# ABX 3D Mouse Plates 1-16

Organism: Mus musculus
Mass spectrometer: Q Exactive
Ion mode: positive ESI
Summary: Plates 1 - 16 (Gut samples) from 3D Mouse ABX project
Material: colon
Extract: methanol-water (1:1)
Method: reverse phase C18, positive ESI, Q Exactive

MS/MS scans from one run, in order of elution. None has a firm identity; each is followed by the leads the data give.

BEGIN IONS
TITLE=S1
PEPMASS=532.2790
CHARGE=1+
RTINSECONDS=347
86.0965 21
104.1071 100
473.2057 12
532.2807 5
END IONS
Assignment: Losses from the precursor: C3H9N to 473.2057. Low-mass fragments fit 104.1071 C5H14NO+, 86.0965 C5H12N+. Commonly read as 104.1071 (choline), 86.0965 (leucine or isoleucine immonium), though other structures fit. No confident formula. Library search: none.

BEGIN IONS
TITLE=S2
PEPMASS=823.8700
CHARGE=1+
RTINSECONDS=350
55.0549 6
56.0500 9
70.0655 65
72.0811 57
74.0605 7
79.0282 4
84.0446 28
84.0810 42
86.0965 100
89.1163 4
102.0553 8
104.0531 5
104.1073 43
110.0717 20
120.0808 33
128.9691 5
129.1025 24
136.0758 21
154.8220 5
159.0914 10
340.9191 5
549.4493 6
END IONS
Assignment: Low-mass fragments fit 104.1073 C5H14NO+, 86.0965 C5H12N+, 84.0810 C5H10N+, 72.0811 C4H10N+, 70.0655 C4H8N+. Commonly read as 104.1073 (choline), 86.0965 (leucine or isoleucine immonium), 84.0810 (lysine or pipecolate immonium), though other structures fit. No confident formula. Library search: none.

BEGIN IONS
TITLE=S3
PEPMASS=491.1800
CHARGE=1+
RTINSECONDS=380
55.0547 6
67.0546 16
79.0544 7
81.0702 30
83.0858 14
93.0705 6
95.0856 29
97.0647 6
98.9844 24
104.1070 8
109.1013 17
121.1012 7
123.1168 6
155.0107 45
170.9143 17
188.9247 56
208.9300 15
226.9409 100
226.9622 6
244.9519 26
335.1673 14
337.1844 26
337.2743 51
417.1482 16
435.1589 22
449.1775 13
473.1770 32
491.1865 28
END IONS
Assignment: Low-mass fragments fit 109.1013 C8H13+, 95.0856 C7H11+, 83.0858 C6H11+, 81.0702 C6H9+, 67.0546 C5H7+. No confident formula. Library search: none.

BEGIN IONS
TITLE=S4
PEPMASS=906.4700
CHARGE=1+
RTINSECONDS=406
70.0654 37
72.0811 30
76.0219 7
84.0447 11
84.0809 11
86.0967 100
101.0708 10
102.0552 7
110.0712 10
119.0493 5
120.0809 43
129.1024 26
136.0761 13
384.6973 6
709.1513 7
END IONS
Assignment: Ion formula probably C40H64N11O13+. This spectrum alone may not be enough to confirm it. Estimated probability 0.53.

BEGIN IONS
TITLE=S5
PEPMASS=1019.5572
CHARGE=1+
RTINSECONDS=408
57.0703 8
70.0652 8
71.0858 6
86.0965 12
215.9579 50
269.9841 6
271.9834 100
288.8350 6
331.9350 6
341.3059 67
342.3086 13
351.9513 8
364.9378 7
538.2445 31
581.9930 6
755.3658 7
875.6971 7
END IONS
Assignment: Low-mass fragments fit 86.0965 C5H12N+, 71.0858 C5H11+, 70.0652 C4H8N+, 57.0703 C4H9+. No confident formula. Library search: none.

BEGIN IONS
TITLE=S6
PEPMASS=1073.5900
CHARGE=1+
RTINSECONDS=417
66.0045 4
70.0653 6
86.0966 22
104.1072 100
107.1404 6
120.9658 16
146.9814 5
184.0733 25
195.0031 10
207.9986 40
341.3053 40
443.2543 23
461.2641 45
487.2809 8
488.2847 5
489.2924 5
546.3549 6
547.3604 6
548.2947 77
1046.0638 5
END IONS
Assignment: Low-mass fragments fit 104.1072 C5H14NO+, 86.0966 C5H12N+, 70.0653 C4H8N+. Commonly read as 104.1072 (choline), though other structures fit. No confident formula. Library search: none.

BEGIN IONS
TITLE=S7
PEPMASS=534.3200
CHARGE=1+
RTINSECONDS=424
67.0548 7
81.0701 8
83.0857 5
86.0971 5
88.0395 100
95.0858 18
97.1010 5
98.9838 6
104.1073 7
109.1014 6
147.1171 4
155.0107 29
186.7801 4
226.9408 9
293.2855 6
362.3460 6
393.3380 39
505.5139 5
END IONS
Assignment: Low-mass fragments fit 104.1073 C5H14NO+, 95.0858 C7H11+, 88.0395 C3H6NO2+, 81.0701 C6H9+, 67.0548 C5H7+. Formula candidates: C26H49NO8P+ 0.64. The first would be C26H48NO8P as [M+H]+. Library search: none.

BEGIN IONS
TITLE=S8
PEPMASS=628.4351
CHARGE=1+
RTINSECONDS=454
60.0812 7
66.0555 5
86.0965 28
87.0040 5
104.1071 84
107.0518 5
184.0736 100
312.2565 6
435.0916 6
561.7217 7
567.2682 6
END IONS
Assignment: A weak lead: LPC 26:4, C34H62NO7P, [M+H]+. Estimated probability 0.58.

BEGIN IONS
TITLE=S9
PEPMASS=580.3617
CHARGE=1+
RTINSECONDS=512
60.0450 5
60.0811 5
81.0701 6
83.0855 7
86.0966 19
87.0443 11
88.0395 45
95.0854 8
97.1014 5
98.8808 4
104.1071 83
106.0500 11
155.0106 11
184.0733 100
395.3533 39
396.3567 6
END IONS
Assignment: A weak lead: LPS 22:1, C28H54NO9P, [M+H]+. Estimated probability 0.59.
